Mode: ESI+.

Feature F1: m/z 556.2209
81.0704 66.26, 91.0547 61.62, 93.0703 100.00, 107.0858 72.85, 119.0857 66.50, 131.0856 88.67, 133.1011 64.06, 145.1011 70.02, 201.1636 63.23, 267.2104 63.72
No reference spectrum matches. No confident formula. Small ions: 133.1011 C10H13+, 131.0856 C10H11+, 119.0857 C9H11+, 107.0858 C8H11+, 93.0703 C7H9+, 91.0547 C7H7+, 81.0704 C6H9+. RT = 10.1 min

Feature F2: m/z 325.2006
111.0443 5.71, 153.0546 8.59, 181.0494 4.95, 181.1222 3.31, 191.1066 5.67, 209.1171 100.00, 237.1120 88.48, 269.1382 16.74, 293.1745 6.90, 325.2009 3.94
Main product ions: 269.1382 C14H21O5+, 237.1120 C13H17O4+, 209.1171 C12H17O3+, 153.0546 C8H9O3+. Ion C18H29O5+, likely [M+H]+ of C18H28O5; structure open. (p = 0.84). RT = 10.1 min

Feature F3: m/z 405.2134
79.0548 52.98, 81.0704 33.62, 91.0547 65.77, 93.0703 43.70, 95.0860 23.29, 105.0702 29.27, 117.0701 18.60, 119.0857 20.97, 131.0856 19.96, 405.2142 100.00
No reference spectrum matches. Tentative formulas, best first: C20H29N4O5+, score 0.08. Small ions: 131.0856 C10H11+, 119.0857 C9H11+, 105.0702 C8H9+, 95.0860 C7H11+, 93.0703 C7H9+, 91.0547 C7H7+, 81.0704 C6H9+, 79.0548 C6H7+. RT = 10.1 min

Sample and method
Source given for the study: environmental samples
Instrument: Q Exactive
Study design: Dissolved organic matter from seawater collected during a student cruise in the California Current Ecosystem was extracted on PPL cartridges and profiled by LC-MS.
Material: seawater dissolved organic matter
Setting: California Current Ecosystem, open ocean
Extract: solid-phase extraction, PPL cartridge
Study: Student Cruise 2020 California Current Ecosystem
